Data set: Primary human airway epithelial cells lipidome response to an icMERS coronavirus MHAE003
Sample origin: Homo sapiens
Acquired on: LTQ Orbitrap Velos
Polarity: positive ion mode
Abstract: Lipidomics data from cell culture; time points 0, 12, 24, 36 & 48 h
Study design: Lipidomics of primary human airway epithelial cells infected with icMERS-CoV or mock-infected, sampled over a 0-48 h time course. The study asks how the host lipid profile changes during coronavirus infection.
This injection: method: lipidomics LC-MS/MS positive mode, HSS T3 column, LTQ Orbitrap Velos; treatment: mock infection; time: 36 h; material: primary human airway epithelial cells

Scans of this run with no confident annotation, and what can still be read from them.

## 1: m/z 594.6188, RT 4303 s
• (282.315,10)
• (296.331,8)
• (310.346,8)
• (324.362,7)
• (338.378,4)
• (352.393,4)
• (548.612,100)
Best ion formula, uncertain: C39H80NO2+. Likely class: Carboxylic acids and derivatives.
Peak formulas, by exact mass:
548.612 = C38H78N+ loss of CH2O2
352.393 = C24H50N+
338.378 = C23H48N+
324.362 = C22H46N+
310.346 = C21H44N+
296.331 = C20H42N+
282.315 = C19H40N+

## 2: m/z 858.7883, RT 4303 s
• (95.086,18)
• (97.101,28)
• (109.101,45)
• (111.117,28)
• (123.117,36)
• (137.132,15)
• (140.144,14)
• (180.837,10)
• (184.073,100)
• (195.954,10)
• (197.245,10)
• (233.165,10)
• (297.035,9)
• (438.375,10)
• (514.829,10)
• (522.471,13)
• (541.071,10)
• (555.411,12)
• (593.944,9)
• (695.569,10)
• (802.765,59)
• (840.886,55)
By mass alone: 140.144 C9H18N+, 123.117 C9H15+, 111.117 C8H15+, 109.101 C8H13+, 97.101 C7H13+, 95.086 C7H11+. Formula: undetermined. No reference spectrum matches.

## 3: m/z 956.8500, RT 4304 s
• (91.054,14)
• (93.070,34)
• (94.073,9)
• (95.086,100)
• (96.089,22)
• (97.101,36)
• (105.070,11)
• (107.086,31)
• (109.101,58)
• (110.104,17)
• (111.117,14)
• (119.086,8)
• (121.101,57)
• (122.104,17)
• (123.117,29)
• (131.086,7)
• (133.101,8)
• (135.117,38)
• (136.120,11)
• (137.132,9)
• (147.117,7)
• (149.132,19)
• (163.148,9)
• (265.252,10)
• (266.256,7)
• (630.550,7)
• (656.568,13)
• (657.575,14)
Best ion formula, uncertain: C61H112NO6+. The selected precursor is its M+2 isotope peak.

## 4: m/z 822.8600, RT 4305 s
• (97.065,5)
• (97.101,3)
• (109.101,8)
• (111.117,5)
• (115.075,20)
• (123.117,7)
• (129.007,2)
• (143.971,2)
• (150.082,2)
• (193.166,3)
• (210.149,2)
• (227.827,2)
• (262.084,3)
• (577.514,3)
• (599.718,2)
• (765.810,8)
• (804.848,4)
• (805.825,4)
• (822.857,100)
Losses from the precursor: H2O to 804.848. By mass alone: 123.117 C9H15+, 111.117 C8H15+, 109.101 C8H13+, 97.101 C7H13+. Formula: undetermined. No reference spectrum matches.

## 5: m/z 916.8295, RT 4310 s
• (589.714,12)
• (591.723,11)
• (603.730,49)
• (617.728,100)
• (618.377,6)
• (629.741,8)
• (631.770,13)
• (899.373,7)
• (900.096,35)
Best ion formula, uncertain: C58H110NO6+. A better scan would help confirm this.

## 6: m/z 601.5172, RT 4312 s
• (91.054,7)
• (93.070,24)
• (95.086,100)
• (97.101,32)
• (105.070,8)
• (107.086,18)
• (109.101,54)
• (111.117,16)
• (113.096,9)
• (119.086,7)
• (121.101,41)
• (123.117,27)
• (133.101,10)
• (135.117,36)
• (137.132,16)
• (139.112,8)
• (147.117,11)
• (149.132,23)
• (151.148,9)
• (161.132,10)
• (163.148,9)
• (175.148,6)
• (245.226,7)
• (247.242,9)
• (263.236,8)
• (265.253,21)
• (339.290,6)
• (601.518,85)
Ion C39H69O4+, likely [M+H-H2O]+ of C39H70O5; structure open.
Peak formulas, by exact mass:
601.518 = C39H69O4+ precursor
339.290 = C21H39O3+
265.253 = C18H33O+
263.236 = C18H31O+
247.242 = C18H31+
245.226 = C18H29+
175.148 = C13H19+
163.148 = C12H19+
161.132 = C12H17+
151.148 = C11H19+
149.132 = C11H17+
147.117 = C11H15+
139.112 = C9H15O+
137.132 = C10H17+
135.117 = C10H15+
133.101 = C10H13+
123.117 = C9H15+
121.101 = C9H13+
119.086 = C9H11+
113.096 = C7H13O+
111.117 = C8H15+
109.101 = C8H13+
107.086 = C8H11+
105.070 = C8H9+
97.101 = C7H13+
95.086 = C7H11+
93.070 = C7H9+
91.054 = C7H7+

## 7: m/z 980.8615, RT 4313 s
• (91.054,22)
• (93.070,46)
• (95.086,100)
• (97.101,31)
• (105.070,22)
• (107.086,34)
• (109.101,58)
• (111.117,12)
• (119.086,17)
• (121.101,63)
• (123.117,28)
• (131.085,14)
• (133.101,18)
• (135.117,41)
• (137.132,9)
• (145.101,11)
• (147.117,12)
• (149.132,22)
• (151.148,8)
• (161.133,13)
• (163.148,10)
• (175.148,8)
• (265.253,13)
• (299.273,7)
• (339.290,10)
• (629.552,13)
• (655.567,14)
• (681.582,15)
Best ion formula, uncertain: C63H114NO6+.
Peak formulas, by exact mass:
681.582 = C45H77O4+
655.567 = C43H75O4+
629.552 = C41H73O4+
339.290 = C21H39O3+
299.273 = C22H35+
265.253 = C18H33O+
175.148 = C13H19+
163.148 = C12H19+
161.133 = C12H17+
151.148 = C11H19+
149.132 = C11H17+
147.117 = C11H15+
145.101 = C11H13+
137.132 = C10H17+
135.117 = C10H15+
133.101 = C10H13+
131.085 = C10H11+
123.117 = C9H15+
121.101 = C9H13+
119.086 = C9H11+
111.117 = C8H15+
109.101 = C8H13+
107.086 = C8H11+
105.070 = C8H9+
97.101 = C7H13+
95.086 = C7H11+
93.070 = C7H9+
91.054 = C7H7+

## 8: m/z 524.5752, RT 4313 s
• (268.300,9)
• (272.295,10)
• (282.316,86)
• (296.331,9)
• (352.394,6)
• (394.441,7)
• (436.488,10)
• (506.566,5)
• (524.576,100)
Ion C35H74NO+, likely [M]+ of C35H74NO; structure open. Likely class: Organonitrogen compounds.
Peak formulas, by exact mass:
524.576 = C35H74NO+ precursor
506.566 = C35H72N+ loss of H2O
436.488 = C30H62N+ loss of C5H12O
394.441 = C27H56N+ loss of C8H18O
352.394 = C24H50N+ loss of C11H24O
296.331 = C20H42N+
282.316 = C19H40N+
272.295 = C17H38NO+
268.300 = C18H38N+

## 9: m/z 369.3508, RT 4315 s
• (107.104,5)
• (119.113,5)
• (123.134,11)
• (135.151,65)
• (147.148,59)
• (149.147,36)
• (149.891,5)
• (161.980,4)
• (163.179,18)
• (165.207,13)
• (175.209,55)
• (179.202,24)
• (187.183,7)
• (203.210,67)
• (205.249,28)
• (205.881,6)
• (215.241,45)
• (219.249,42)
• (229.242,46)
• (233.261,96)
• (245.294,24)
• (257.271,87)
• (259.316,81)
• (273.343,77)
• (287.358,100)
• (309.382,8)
Composition C27H45+; not identified further. A better scan would help confirm this. Some main peaks are unassigned, so the spectrum may be mixed.

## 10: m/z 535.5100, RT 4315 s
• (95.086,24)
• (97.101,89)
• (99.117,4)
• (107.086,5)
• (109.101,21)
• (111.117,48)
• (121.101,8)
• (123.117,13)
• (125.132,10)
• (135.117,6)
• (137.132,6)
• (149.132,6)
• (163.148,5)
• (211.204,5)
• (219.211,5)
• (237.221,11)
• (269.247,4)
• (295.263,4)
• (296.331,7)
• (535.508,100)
Best ion formula, uncertain: C35H67O3+.
Peak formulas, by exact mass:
535.508 = C35H67O3+ precursor
295.263 = C19H35O2+
269.247 = C17H33O2+
237.221 = C16H29O+
219.211 = C16H27+
211.204 = C14H27O+
163.148 = C12H19+
149.132 = C11H17+
137.132 = C10H17+
135.117 = C10H15+
125.132 = C9H17+
123.117 = C9H15+
121.101 = C9H13+
111.117 = C8H15+
109.101 = C8H13+
107.086 = C8H11+
99.117 = C7H15+
97.101 = C7H13+
95.086 = C7H11+

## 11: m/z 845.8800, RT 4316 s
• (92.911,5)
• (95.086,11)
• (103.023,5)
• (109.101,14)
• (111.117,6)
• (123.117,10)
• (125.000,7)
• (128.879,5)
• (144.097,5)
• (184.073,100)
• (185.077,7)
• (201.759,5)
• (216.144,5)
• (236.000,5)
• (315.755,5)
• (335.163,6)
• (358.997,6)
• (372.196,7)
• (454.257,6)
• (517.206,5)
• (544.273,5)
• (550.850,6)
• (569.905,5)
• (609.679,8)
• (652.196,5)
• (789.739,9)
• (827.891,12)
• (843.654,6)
By mass alone: 123.117 C9H15+, 111.117 C8H15+, 109.101 C8H13+, 95.086 C7H11+. Formula: undetermined. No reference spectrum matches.

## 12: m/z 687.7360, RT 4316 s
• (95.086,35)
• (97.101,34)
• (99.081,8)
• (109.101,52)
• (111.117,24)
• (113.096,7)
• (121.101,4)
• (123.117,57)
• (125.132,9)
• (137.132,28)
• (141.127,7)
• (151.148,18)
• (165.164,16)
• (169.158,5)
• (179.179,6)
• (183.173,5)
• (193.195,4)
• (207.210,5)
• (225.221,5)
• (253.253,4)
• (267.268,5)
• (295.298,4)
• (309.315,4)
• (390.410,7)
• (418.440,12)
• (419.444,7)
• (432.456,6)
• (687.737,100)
Ranked ion formulas (unconfirmed): C48H95O+ (score 0.61, explains 85%). Top candidate: [M+H]+ of C48H94O. If C48H95O+: main product ions: 309.315 C21H41O+, 295.298 C20H39O+, 267.268 C18H35O+, 253.253 C17H33O+, 225.221 C15H29O+, 207.210 C15H27+, 193.195 C14H25+, 183.173 C12H23O+, 179.179 C13H23+, 169.158 C11H21O+, 165.164 C12H21+, 151.148 C11H19+, 141.127 C9H17O+, 137.132 C10H17+, 125.132 C9H17+, 123.117 C9H15+, 121.101 C9H13+, 113.096 C7H13O+, 111.117 C8H15+, 109.101 C8H13+, 99.081 C6H11O+, 97.101 C7H13+, 95.086 C7H11+. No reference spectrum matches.

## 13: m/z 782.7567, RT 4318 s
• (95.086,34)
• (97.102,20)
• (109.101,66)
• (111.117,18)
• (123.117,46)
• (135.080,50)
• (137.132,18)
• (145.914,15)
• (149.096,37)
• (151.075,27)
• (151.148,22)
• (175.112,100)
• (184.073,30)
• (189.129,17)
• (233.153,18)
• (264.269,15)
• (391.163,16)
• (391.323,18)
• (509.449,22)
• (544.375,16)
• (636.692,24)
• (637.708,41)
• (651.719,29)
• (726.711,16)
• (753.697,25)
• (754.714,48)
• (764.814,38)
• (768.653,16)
By mass alone: 151.148 C11H19+, 123.117 C9H15+, 111.117 C8H15+, 109.101 C8H13+, 97.102 C7H13+, 95.086 C7H11+. Formula: undetermined. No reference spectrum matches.

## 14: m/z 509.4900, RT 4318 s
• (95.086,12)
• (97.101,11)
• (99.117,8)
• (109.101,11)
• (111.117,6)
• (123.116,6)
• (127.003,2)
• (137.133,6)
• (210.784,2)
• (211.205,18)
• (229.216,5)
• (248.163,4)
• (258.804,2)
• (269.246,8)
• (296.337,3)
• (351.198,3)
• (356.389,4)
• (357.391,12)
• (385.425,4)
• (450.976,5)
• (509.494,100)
Best ion formula, uncertain: C33H65O3+.
Peak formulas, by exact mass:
509.494 = C33H65O3+ precursor
269.246 = C17H33O2+
229.216 = C14H29O2+
211.205 = C14H27O+
137.133 = C10H17+
123.116 = C9H15+
111.117 = C8H15+
109.101 = C8H13+
99.117 = C7H15+
97.101 = C7H13+
95.086 = C7H11+

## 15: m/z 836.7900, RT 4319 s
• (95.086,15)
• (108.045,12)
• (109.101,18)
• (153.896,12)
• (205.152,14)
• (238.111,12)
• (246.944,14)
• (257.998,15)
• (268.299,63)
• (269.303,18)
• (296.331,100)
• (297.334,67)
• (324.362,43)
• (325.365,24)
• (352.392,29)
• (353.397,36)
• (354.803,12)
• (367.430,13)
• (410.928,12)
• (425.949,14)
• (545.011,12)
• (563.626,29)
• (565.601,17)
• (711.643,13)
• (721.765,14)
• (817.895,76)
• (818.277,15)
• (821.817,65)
By mass alone: 109.101 C8H13+, 95.086 C7H11+. Formula: undetermined. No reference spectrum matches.

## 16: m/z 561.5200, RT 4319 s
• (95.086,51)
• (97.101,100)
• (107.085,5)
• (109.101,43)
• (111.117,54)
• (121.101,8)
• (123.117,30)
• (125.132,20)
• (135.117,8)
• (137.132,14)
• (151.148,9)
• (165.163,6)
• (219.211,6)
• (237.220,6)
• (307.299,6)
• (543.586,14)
By mass alone: 165.163 C12H21+, 151.148 C11H19+, 137.132 C10H17+, 135.117 C10H15+, 125.132 C9H17+, 123.117 C9H15+, 121.101 C9H13+, 111.117 C8H15+, 109.101 C8H13+, 107.085 C8H11+, 97.101 C7H13+, 95.086 C7H11+. Ranked ion formulas (unconfirmed): C37H69O3+ (score 0.37, explains 95%). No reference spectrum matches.

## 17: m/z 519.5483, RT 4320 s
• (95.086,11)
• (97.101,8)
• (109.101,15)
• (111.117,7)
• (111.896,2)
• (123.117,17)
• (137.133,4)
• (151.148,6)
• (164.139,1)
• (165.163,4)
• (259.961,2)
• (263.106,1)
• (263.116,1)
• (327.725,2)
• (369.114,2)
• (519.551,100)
Ion C36H71O+, likely [M+H]+ of C36H70O; structure open.
Peak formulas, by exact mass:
519.551 = C36H71O+ precursor
165.163 = C12H21+
151.148 = C11H19+
137.133 = C10H17+
123.117 = C9H15+
111.117 = C8H15+
109.101 = C8H13+
97.101 = C7H13+
95.086 = C7H11+
Possible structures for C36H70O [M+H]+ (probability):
hexatriaconta-27,30-dien-18-ol, CCCCCC=CCC=CCCCCCCCCC(O)CCCCCCCCCCCCCCCCC 11%
hexatriacont-27-en-2-one, CCCCCCCCC=CCCCCCCCCCCCCCCCCCCCCCCCCC(C)=O 5%
not listed 84%

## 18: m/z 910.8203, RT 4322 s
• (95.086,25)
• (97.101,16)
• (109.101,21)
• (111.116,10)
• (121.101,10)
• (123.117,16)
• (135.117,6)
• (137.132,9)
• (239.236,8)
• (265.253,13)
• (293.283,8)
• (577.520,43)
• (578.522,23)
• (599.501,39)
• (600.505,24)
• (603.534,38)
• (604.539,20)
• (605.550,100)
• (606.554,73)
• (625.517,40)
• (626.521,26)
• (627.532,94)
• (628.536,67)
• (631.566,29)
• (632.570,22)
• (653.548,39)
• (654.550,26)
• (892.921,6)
By mass alone: 137.132 C10H17+, 135.117 C10H15+, 123.117 C9H15+, 121.101 C9H13+, 111.116 C8H15+, 109.101 C8H13+, 97.101 C7H13+, 95.086 C7H11+. Formula: undetermined. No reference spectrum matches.

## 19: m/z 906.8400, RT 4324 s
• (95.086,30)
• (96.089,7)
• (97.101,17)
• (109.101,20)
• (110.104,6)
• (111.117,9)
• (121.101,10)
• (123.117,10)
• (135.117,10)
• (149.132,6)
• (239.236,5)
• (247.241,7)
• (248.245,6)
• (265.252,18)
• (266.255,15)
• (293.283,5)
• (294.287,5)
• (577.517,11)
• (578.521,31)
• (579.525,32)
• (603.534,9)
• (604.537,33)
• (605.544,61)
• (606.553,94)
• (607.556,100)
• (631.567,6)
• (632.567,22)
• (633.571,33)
Best ion formula, uncertain: C57H112NO6+. Likely class: Glycerolipids.
Peak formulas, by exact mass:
577.517 = C37H69O4+
293.283 = C20H37O+
265.252 = C18H33O+
247.241 = C18H31+
239.236 = C16H31O+
149.132 = C11H17+
135.117 = C10H15+
123.117 = C9H15+
121.101 = C9H13+
111.117 = C8H15+
109.101 = C8H13+
97.101 = C7H13+
95.086 = C7H11+
